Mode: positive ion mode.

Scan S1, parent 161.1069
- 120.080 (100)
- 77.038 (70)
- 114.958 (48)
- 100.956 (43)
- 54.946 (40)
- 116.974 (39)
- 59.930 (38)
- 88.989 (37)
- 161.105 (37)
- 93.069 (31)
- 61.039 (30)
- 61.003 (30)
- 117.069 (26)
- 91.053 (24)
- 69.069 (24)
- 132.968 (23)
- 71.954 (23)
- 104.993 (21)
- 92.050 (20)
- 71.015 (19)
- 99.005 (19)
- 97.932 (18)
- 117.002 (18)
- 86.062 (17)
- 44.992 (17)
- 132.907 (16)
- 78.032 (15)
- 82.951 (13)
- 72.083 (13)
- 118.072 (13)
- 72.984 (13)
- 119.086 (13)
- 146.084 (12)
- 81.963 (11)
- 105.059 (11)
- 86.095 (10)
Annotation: Low-mass fragments fit 119.086 C9H11+, 92.050 C6H6N+, 77.038 C6H5+.

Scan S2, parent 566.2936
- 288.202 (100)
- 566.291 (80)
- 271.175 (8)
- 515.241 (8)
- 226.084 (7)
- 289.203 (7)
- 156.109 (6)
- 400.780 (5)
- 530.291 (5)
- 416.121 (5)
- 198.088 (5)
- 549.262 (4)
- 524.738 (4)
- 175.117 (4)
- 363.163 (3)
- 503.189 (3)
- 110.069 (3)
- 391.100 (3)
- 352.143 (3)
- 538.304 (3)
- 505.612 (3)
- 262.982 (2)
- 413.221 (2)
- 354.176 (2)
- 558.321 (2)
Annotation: Ion formula probably C25H40N7O8+. Confidence 0.55.
Peak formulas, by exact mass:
- 566.291: precursor
- 289.203: C16H25N4O+
- 288.202: C12H26N5O3+
- 271.175: C12H23N4O3+
- 226.084: C10H8N7+

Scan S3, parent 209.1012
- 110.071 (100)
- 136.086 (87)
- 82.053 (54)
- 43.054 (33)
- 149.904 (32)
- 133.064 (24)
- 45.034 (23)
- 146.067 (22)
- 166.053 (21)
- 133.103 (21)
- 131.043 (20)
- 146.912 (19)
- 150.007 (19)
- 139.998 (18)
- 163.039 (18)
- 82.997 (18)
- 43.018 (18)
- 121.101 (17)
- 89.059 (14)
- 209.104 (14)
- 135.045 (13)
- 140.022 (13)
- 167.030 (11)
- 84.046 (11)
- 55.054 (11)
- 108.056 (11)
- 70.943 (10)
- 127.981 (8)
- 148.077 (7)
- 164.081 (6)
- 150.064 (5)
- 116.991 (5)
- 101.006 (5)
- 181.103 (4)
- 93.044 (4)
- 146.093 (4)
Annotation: Low-mass fragments fit 121.101 C9H13+, 110.071 C5H8N3+, 89.059 C4H9O2+, 43.054 C3H7+, 43.018 C2H3O+. Possible markers: 110.071 (histidine immonium).

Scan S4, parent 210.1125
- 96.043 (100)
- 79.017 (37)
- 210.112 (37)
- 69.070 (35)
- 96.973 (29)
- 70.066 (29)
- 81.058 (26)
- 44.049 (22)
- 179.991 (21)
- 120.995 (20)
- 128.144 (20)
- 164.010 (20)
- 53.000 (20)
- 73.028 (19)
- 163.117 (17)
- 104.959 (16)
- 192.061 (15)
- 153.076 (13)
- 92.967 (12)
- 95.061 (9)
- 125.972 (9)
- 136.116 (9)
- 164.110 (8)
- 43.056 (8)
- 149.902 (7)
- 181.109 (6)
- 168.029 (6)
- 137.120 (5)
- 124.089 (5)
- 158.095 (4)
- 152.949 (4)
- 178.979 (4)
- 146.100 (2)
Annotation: C11H16NO3+; most likely C11H15NO3 as [M+H]+. No structure assigned.

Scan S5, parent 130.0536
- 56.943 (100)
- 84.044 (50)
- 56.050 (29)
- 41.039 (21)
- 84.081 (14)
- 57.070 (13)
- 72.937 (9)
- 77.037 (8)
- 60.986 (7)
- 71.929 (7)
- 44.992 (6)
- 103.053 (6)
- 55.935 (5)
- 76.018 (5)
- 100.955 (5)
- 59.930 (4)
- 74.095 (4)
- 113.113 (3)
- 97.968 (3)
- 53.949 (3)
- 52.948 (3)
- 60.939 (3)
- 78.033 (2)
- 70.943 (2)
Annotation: Low-mass fragments fit 57.070 C4H9+.

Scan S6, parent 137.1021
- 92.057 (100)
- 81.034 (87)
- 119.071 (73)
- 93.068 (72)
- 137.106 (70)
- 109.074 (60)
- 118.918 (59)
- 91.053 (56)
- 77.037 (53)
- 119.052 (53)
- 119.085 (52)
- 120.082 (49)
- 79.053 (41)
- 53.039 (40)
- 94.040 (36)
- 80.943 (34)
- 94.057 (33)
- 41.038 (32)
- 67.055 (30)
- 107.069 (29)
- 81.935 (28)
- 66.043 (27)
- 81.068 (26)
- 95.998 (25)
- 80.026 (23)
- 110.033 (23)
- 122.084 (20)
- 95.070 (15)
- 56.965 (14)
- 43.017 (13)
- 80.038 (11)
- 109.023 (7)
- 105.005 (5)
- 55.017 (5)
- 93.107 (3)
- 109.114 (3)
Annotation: Not annotated.

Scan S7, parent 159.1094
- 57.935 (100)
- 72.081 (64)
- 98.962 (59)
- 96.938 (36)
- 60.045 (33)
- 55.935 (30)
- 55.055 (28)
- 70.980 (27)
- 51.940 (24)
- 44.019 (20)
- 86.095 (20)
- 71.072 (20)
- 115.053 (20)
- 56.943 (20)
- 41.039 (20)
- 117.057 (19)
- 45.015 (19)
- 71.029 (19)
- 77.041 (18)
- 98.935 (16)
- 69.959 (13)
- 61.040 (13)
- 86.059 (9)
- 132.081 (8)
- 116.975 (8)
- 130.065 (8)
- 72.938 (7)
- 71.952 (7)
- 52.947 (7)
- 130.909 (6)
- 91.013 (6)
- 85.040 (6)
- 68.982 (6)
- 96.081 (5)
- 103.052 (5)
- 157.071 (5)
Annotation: Unknown.

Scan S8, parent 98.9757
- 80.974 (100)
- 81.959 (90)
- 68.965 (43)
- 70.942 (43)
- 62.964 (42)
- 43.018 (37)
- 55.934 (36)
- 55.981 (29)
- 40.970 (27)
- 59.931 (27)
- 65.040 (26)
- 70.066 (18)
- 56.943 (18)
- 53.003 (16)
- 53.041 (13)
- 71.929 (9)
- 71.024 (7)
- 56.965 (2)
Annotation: Reads as inorganic or metal-containing ion. Confidence 0.80.

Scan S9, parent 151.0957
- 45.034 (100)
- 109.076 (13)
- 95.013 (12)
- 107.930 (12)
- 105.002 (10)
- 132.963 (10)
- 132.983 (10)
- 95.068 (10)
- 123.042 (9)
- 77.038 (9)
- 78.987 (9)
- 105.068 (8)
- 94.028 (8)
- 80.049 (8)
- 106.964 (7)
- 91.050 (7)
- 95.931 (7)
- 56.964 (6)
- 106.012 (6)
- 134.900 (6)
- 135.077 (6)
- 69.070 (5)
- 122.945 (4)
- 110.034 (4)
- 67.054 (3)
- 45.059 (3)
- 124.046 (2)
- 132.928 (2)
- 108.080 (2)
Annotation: Not annotated.

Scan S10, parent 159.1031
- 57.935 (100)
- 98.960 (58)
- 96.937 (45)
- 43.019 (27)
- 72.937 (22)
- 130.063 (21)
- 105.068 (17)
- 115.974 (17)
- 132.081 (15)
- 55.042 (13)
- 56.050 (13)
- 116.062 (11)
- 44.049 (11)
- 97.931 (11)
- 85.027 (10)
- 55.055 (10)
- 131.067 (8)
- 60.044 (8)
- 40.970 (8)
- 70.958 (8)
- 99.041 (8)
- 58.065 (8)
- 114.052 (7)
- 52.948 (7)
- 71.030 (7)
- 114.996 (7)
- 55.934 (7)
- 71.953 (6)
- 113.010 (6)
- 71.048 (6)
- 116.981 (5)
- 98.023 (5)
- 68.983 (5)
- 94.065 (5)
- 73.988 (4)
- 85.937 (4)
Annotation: Low-mass fragments fit 132.081 C9H10N+.

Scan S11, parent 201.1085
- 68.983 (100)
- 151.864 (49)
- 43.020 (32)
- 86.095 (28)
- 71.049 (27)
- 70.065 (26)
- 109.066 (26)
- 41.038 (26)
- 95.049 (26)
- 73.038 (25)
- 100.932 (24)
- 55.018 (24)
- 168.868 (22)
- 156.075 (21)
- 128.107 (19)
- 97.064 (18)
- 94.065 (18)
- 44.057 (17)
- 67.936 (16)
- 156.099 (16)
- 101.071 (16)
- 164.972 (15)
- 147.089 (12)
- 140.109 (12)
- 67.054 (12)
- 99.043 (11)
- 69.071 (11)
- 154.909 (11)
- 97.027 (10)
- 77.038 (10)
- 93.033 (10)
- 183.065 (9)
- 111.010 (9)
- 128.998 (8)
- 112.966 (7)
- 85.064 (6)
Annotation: Low-mass fragments fit 128.107 C7H14NO+.

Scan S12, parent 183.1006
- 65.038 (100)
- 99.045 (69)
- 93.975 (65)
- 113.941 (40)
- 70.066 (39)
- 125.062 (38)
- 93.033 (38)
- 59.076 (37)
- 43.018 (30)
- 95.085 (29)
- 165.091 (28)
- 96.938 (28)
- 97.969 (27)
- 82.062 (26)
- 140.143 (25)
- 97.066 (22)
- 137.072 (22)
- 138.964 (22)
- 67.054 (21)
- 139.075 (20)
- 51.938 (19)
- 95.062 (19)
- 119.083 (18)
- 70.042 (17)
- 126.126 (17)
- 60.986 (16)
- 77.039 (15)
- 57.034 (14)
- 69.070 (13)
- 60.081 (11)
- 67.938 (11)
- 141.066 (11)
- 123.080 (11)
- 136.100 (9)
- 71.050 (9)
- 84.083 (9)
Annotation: Precursor loses H2O to 165.091, C2H4O2 to 123.080. Low-mass fragments fit 123.080 C8H11O+, 65.038 C5H5+, 43.018 C2H3O+.

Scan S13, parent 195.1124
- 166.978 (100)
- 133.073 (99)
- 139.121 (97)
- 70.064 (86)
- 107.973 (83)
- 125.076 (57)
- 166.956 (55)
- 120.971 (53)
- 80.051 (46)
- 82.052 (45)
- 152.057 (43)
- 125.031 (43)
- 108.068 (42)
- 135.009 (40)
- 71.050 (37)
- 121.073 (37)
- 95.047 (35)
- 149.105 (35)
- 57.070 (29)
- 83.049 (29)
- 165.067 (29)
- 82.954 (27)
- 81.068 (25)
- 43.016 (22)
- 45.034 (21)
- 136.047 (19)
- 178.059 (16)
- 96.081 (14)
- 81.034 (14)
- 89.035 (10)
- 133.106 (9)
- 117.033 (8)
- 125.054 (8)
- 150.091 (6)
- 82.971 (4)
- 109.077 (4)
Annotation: Low-mass fragments fit 83.049 C5H7O+, 81.034 C5H5O+, 57.070 C4H9+, 45.034 C2H5O+.

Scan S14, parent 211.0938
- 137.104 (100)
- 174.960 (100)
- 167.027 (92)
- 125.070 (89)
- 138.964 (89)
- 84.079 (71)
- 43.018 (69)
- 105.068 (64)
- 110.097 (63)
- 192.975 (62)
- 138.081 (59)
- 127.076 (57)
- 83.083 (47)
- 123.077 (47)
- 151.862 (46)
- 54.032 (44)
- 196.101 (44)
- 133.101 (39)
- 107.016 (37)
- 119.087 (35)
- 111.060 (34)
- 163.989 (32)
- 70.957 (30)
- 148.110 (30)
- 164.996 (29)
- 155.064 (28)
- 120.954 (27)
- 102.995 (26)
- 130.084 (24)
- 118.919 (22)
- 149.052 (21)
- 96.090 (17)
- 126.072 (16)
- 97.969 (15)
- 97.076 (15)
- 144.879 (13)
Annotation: No confident match or formula.

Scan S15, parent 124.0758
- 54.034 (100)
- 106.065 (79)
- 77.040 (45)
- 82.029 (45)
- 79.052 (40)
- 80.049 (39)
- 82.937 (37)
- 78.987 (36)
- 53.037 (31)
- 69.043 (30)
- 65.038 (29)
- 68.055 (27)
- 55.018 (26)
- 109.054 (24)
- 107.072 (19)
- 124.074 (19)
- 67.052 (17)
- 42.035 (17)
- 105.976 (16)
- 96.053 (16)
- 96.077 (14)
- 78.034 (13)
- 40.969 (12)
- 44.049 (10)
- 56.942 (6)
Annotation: C7H10NO+; most likely C7H9NO as [M+H]+. No structure assigned.

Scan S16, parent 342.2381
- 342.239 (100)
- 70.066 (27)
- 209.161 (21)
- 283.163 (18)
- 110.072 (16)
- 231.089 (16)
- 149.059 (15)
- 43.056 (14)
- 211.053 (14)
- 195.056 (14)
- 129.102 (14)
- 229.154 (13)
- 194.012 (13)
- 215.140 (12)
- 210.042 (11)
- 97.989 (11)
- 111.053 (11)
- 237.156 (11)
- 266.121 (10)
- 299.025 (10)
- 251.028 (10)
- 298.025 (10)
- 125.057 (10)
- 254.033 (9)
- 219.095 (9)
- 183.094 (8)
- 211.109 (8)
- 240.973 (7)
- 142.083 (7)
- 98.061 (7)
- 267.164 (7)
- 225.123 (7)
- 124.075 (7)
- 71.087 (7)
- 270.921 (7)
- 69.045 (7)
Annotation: Precursor loses C3H9N to 283.163. Low-mass fragments fit 129.102 C6H13N2O+.

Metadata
Species: Homo sapiens
Instrument: 6545 Q-TOF LC/MS
Study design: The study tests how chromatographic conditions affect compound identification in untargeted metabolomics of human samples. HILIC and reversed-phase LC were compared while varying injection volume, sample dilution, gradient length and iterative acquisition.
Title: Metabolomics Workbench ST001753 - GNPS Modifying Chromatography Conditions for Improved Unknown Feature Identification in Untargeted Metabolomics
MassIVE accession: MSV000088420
